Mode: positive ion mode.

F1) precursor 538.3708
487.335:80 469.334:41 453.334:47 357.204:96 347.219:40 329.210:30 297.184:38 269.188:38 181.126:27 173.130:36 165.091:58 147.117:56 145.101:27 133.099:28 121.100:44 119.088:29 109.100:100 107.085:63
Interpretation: Best ion formula, uncertain: C30H52NO7+. A better scan would help confirm this. Eluted at 291 s.

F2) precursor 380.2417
364.222:18 363.217:100 345.206:75[C21H29O4+] 331.189:84[C20H27O4+] 327.234:10 327.190:22 318.215:15 317.210:92[C20H29O3+] 313.178:85[C20H25O3+] 303.234:10 299.199:11[C20H27O2+] 295.168:14[C20H23O2+] 285.218:15[C20H29O+] 285.186:27 267.209:20[C20H27+] 267.184:12 207.063:16[C11H11O4+] 189.055:10
Interpretation: Ion C21H34NO5+, likely [M+NH4]+ of C21H30O5; structure open. Eluted at 288 s.

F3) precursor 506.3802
489.357:68[C30H49O5+] 472.352:16[C30H48O4+•] 471.343:78[C30H47O4+] 454.328:15[C29H44NO3+] 453.335:60[C30H45O3+] 443.352:16[C29H47O3+] 435.333:12[C26H45NO4+•] 425.341:24[C29H45O2+] 399.288:10 361.272:11[C23H37O3+] 343.226:12 331.224:14[C21H31O3+] 299.195:28 271.202:12 229.195:10 121.104:17 109.101:16[C8H13+] 88.075:100[C4H10NO+]
Interpretation: Best ion formula, uncertain: C30H52NO5+. Eluted at 274 s.

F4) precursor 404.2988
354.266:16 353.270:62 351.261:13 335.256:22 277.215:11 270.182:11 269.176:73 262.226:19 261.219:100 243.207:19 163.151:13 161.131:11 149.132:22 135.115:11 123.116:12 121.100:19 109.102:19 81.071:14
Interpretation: Ion C21H42NO6+, likely [M+NH4]+ of C21H38O6; structure open. Eluted at 279 s.

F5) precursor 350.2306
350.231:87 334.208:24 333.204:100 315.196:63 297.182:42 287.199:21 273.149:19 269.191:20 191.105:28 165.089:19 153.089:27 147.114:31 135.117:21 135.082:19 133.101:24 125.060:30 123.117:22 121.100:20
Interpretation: Ion C20H32NO4+, likely [M+NH4]+ of C20H28O4; structure open. Eluted at 305 s.

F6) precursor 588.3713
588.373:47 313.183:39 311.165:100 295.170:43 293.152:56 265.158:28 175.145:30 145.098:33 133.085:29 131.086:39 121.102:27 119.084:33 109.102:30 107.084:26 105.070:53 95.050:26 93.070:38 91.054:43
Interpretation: Small ions: 105.070 C8H9+, 93.070 C7H9+, 91.054 C7H7+. Possible markers: 91.054 (benzyl or tropylium). No formula scored well. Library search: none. Eluted at 295 s.

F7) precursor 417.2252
357.203:38[C22H29O4+] 339.196:14 320.286:14 319.282:41 299.164:21[C19H23O3+] 298.184:19 297.183:100[C20H25O2+] 279.172:41[C20H23O+] 269.190:53[C19H25O+] 251.178:32[C19H23+] 241.122:12[C16H17O2+] 239.142:45[C17H19O+] 227.106:9[C15H15O2+] 223.146:13[C17H19+] 173.134:12 151.097:18 130.087:18 105.032:12
Interpretation: Best ion formula, uncertain: C24H33O6+. A better scan would help confirm this. Eluted at 312 s.

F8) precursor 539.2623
357.205:100[C22H29O4+] 329.207:22[C21H29O3+] 315.194:19[C20H27O3+] 297.183:37[C20H25O2+] 279.175:22 269.188:45[C19H25O+] 251.179:16[C19H23+] 241.195:14[C18H25+] 209.133:9 195.113:8 161.132:13 147.115:11 135.117:9[C10H15+] 133.098:11 121.100:13 107.084:11[C8H11+] 105.032:18[C7H5O+] 93.069:9[C7H9+]
Interpretation: Ion C31H39O8+, likely [M+H]+ of C31H38O8; structure open. Eluted at 301 s.

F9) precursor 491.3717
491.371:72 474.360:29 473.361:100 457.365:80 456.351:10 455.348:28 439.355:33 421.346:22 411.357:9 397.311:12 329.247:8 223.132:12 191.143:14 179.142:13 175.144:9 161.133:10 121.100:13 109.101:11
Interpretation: Composition C30H51O5+; not identified further. Another ion of the same compound would help confirm this. Eluted at 311 s.

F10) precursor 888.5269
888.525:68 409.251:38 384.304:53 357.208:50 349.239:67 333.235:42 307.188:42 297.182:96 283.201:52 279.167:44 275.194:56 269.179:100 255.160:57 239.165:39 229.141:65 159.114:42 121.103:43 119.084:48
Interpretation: Small ions: 119.084 C9H11+. No formula scored well. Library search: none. Eluted at 309 s.

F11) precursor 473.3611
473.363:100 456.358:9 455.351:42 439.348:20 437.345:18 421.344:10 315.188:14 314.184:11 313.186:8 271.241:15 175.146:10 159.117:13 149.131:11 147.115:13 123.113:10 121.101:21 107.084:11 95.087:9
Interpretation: Composition C30H49O4+; not identified further. A better scan would help confirm this. Eluted at 295 s.

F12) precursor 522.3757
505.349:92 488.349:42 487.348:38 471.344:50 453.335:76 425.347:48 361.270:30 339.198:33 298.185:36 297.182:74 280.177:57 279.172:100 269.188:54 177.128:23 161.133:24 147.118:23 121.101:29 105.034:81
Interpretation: Composition C30H52NO6+; not identified further. Eluted at 293 s.

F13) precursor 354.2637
262.222:53 261.222:100[C18H29O+] 243.208:38[C18H27+] 187.147:21[C14H19+] 173.133:46[C13H17+] 161.132:27 159.116:21[C12H15+] 149.130:33 147.116:21[C11H15+] 145.102:29 135.117:40[C10H15+] 133.101:25 121.101:32 109.101:27[C8H13+] 107.085:25[C8H11+] 105.069:25[C8H9+] 93.070:28 81.070:20[C6H9+]
Interpretation: Composition C20H36NO4+; not identified further. A better scan would help confirm this. Eluted at 290 s.

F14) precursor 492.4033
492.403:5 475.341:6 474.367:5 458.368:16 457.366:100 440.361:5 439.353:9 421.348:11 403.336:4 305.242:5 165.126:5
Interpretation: Precursor loses H2O + NH3 to 457.366. Candidate ion formulas, none certain: C30H54NO4+ 0.48. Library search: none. Eluted at 272 s.

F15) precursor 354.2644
262.222:33 261.221:100[C18H29O+] 187.149:30 173.131:28[C13H17+] 161.131:67 159.117:46 145.102:62 135.116:39[C10H15+] 133.101:41 121.100:63 119.084:55[C9H11+] 109.100:36[C8H13+] 107.086:32[C8H11+] 105.070:30[C8H9+] 95.083:38 93.069:40[C7H9+] 91.054:33[C7H7+] 81.068:28
Interpretation: Ion C20H36NO4+, likely [M+NH4]+ of C20H32O4; structure open. Eluted at 311 s.

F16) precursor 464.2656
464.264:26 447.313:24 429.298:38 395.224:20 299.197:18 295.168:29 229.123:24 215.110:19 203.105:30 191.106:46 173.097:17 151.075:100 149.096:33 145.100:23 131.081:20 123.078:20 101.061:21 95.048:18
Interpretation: Small ions: 149.096 C10H13O+, 145.100 C11H13+. No formula scored well. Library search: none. Eluted at 298 s.

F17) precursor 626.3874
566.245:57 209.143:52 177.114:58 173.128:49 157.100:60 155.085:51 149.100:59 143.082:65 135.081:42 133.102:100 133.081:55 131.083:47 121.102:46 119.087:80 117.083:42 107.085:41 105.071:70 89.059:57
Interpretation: Best ion formula, uncertain: C33H56NO10+. Eluted at 286 s.

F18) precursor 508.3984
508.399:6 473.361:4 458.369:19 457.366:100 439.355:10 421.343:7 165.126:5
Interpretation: Ion C30H54NO5+, likely [M+NH4]+ of C30H50O5; structure open. Eluted at 310 s.

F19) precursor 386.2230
386.222:100[C25H28N3O+ precursor] 351.249:3 351.222:2 277.212:3 269.174:3[C18H23NO+•] 259.200:1 229.144:2 193.080:3 192.081:24[C14H10N+] 161.135:1 147.116:1[C11H15+] 143.084:1[C11H11+] 135.118:1 131.082:1 121.102:2 109.104:1 107.084:1 93.069:1[C7H9+]
Interpretation: Ion C25H28N3O+, likely [M+H]+ of C25H27N3O; structure open. A better scan would help confirm this. Eluted at 298 s.
Possible structures for C25H27N3O [M+H]+ (probability): CCCCC1=NC2(CCCC2)C(=O)N1Cc1ccc(-c2ccccc2C#N)cc1 36%; CCCCc1nc(C(C)C)cc(=O)n1Cc1ccc(-c2ccccc2C#N)cc1 4%; CCCCc1nc(C)c(CC)c(=O)n1Cc1ccc(-c2ccccc2C#N)cc1 3%; none of these 57%

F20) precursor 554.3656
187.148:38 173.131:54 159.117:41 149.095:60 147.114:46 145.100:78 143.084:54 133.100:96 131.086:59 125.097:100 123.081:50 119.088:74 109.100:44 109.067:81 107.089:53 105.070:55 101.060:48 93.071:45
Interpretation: Ion C30H52NO8+, likely [M+NH4]+ of C30H48O8; structure open. Eluted at 296 s.

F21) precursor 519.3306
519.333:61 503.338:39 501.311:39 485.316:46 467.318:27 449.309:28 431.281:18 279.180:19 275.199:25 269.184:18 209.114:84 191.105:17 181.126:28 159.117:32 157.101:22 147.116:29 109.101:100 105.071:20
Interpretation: Small ions: 157.101 C12H13+, 147.116 C11H15+, 109.101 C8H13+. No formula scored well. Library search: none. Eluted at 301 s.

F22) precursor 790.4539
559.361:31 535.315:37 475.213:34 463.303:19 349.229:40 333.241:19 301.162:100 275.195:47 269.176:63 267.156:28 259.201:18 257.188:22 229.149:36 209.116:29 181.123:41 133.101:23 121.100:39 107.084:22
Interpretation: No formula scored well. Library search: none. Eluted at 300 s.

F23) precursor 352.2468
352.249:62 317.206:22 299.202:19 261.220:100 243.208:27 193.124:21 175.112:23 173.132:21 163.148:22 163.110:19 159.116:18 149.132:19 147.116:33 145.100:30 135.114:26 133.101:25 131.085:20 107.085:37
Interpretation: Candidate ion formulas, none certain: C20H34NO4+ 0.60. Assuming C20H34NO4+: assigned ions: 261.220 C18H29O+, 175.112 C12H15O+, 173.132 C13H17+, 159.116 C12H15+, 147.116 C11H15+, 145.100 C11H13+, 131.085 C10H11+, 107.085 C8H11+. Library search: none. Eluted at 295 s.

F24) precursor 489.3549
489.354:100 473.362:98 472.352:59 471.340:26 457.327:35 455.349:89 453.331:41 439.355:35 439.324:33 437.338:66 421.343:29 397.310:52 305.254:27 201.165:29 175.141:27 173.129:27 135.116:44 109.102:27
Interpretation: Composition C30H49O5+; not identified further. Eluted at 310 s.

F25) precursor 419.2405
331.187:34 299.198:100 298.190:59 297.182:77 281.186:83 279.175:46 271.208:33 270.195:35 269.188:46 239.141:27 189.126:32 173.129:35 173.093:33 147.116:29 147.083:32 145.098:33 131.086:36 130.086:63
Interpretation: Ion C24H35O6+, likely [M+H]+ of C24H34O6; structure open. Eluted at 309 s.

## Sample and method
Source: Euphorbia lathyris
Acquired on: Maxis II q-TOF
Preparation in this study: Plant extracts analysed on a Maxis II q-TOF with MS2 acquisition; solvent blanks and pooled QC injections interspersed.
Dataset: Various plant parts
Repository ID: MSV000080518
